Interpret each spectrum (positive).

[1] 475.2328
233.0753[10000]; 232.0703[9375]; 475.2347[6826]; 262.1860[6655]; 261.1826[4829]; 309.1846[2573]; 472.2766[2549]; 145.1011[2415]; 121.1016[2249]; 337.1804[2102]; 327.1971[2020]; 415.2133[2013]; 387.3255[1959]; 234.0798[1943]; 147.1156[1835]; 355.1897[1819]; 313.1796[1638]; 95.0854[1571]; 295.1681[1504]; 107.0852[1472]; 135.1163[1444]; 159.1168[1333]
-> Mass differences fit C6H10O5 to 313.1796, C6H12O6 to 295.1681. Fragments with one fitting formula: 159.1168 C12H15+, 145.1011 C11H13+, 135.1163 C10H15+, 107.0852 C8H11+, 95.0854 C7H11+. No formula scored well. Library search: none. RT 257 s.

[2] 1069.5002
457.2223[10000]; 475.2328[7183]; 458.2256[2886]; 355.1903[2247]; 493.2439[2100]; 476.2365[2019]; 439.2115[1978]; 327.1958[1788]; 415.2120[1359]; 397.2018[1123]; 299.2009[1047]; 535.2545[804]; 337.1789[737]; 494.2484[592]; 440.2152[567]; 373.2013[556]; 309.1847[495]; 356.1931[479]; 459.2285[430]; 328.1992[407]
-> C56H77O20+; most likely C28H38O10 as [2M+H]+. No structure assigned. This ion alone may not settle the call. RT 255 s.
Assigned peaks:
  475.2328: C26H35O8+
  457.2223: C26H33O7+
  439.2115: C26H31O6+
  355.1903: C22H27O4+
  337.1789: C22H25O3+
  309.1847: C21H25O2+

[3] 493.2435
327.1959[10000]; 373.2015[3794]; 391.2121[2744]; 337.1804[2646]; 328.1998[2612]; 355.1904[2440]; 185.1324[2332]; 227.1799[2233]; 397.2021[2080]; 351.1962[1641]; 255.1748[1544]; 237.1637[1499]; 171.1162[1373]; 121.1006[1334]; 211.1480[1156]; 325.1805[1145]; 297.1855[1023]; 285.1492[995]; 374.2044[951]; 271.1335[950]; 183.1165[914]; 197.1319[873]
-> C26H37O9+; most likely C26H36O9 as [M+H]+. No structure assigned. RT 252 s.

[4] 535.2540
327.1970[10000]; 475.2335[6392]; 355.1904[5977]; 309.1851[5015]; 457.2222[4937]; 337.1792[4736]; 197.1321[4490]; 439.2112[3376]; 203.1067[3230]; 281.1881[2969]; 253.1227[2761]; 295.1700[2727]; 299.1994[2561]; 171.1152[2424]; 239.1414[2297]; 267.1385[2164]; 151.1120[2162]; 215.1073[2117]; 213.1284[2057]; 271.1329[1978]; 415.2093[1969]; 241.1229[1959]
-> Ion formula C28H39O10+; adduct and structure open. RT 259 s.
Assigned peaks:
  457.2222: C26H33O7+ (C2H6O3 lost)
  439.2112: C26H31O6+ (C2H8O4 lost)
  415.2093: C24H31O6+ (C4H8O4 lost)
  355.1904: C22H27O4+ (C6H12O6 lost)
  337.1792: C22H25O3+ (C6H14O7 lost)
  309.1851: C21H25O2+
  299.1994: C20H27O2+
  281.1881: C20H25O+
  271.1329: C17H19O3+
  239.1414: C17H19O+
  203.1067: C13H15O2+
  197.1321: C15H17+
  151.1120: C10H15O+

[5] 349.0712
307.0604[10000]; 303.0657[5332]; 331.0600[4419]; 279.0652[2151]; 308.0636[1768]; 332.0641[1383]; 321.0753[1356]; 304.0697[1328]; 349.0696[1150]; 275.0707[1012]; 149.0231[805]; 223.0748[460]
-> C20H13O6+; most likely C20H12O6 as [M+H]+. No structure assigned. RT 259 s.

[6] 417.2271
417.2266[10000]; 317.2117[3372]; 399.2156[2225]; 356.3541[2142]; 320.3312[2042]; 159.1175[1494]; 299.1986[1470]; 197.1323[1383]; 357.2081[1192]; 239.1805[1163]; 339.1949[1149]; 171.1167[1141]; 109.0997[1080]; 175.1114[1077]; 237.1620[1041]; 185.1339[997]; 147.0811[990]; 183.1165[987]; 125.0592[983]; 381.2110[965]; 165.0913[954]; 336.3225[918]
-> Ion formula C24H33O6+; adduct and structure open. RT 243 s.

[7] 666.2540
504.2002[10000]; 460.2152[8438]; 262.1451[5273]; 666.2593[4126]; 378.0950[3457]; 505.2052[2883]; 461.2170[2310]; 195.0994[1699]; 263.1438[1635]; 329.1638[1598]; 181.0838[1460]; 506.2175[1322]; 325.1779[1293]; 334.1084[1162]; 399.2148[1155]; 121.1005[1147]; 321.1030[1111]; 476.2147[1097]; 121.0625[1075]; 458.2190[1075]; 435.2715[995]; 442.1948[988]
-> Mass differences fit C6H10O5 to 504.2002. Fragments with one fitting formula: 121.1005 C9H13+. Ranked ion formulas (unconfirmed): C27H44N3O14S+ 0.40. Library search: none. RT 244 s.

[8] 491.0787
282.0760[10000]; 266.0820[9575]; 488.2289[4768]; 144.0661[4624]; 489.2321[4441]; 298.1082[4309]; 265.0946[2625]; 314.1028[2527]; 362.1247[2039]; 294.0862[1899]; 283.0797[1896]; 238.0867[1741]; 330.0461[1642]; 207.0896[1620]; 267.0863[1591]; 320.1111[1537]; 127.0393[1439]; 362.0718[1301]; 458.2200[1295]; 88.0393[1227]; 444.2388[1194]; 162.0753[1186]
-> Fragments with one fitting formula: 88.0393 C3H6NO2+. No formula scored well. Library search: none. RT 242 s.

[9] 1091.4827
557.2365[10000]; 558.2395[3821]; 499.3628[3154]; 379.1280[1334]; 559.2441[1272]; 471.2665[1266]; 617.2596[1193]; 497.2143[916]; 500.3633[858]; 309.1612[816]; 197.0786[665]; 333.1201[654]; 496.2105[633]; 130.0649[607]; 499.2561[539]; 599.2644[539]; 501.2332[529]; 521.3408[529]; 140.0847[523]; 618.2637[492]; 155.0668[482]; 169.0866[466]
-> Ion formula C56H76NaO20+; adduct and structure open. This ion alone may not settle the call. Some main peaks are unassigned, so the spectrum may be mixed. RT 258 s.

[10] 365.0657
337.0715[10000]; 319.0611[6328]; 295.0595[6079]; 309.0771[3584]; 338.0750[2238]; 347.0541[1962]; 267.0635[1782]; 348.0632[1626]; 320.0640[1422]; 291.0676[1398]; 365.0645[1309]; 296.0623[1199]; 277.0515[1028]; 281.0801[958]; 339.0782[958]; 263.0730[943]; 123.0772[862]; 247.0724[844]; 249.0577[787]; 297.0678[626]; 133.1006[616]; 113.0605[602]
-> Mass differences fit H2O to 347.0541. Fragments with one fitting formula: 133.1006 C10H13+. Ranked ion formulas (unconfirmed): C15H18NaO7S+ 0.47. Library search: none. RT 256 s.

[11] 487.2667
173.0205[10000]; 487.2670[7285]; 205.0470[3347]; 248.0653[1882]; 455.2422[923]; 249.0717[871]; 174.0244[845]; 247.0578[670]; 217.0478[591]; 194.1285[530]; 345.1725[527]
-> Ion formula probably C26H40NaO7+. RT 254 s.
Assigned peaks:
  487.2670: C26H40NaO7+ (precursor)
  249.0717: C11H14NaO5+
  248.0653: C11H13NaO5+•
  247.0578: C11H12NaO5+
  205.0470: C9H10NaO4+
  173.0205: C8H6NaO3+

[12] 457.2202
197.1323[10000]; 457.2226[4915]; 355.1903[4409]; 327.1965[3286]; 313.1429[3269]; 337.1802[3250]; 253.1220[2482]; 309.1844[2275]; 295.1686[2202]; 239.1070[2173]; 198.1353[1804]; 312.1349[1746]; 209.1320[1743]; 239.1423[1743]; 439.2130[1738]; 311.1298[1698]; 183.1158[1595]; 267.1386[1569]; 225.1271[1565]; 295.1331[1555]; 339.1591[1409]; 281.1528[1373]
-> Ion formula probably C26H33O7+. This ion alone may not settle the call. RT 256 s.
Assigned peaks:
  457.2226: C26H33O7+ (precursor)
  355.1903: C22H27O4+ (C4H6O3 lost)
  339.1591: C21H23O4+ (C5H10O3 lost)
  313.1429: C19H21O4+ (C7H12O3 lost)
  312.1349: C19H20O4+•
  309.1844: C21H25O2+ (C5H8O5 lost)
  295.1686: C20H23O2+ (C6H10O5 lost)
  281.1528: C19H21O2+ (C7H12O5 lost)
  253.1220: C17H17O2+
  239.1423: C17H19O+
  225.1271: C16H17O+
  209.1320: C16H17+
  197.1323: C15H17+
  183.1158: C14H15+

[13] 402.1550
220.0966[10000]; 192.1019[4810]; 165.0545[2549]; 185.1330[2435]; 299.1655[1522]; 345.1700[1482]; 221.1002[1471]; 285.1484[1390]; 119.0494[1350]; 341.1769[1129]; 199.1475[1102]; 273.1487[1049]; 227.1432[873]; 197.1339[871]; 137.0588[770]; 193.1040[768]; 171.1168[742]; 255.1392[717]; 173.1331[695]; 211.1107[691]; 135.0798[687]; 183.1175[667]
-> Ion formula probably C21H24NO7+. RT 248 s.
Assigned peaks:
  285.1484: C18H21O3+ (C3H3NO4 lost)
  273.1487: C17H21O3+ (C4H3NO4 lost)
  227.1432: C16H19O+ (C5H5NO6 lost)
  220.0966: C12H14NO3+ (C9H10O4 lost)
  211.1107: C15H15O+ (C6H9NO6 lost)
  199.1475: C15H19+
  192.1019: C11H14NO2+
  171.1168: C13H15+
  165.0545: C9H9O3+
  137.0588: C8H9O2+
  135.0798: C9H11O+
  119.0494: C8H7O+

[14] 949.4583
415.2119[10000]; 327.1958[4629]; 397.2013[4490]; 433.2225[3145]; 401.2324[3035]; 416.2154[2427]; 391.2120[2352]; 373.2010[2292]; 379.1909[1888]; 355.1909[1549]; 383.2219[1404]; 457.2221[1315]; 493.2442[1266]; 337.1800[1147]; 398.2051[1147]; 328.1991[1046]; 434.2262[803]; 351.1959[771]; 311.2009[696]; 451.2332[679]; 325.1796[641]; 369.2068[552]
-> Ion formula probably C52H69O16+. RT 251 s.

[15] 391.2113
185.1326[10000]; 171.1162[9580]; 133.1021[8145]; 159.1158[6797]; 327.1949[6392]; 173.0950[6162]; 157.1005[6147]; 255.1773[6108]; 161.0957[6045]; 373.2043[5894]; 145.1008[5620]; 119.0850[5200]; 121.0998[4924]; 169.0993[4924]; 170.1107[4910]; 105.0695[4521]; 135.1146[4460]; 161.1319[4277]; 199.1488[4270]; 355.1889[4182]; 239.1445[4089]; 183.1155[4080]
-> C22H31O6+; most likely C22H30O6 as [M+H]+. No structure assigned. RT 251 s.
Assigned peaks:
  355.1889: C22H27O4+ (2 H2O lost)
  327.1949: C21H27O3+ (CH2O2 + H2O lost)
  185.1326: C14H17+
  183.1155: C14H15+
  173.0950: C12H13O+
  171.1162: C13H15+
  161.1319: C12H17+
  161.0957: C11H13O+
  159.1158: C12H15+
  157.1005: C12H13+
  145.1008: C11H13+
  119.0850: C9H11+
  105.0695: C8H9+

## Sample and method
Source: Curreya grandicipis
Acquired on: impact HD
Preparation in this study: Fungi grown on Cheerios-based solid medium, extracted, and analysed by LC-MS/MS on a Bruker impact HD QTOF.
Sample metadata: medium: Cheerios-based medium; material: fungal culture extract
Study: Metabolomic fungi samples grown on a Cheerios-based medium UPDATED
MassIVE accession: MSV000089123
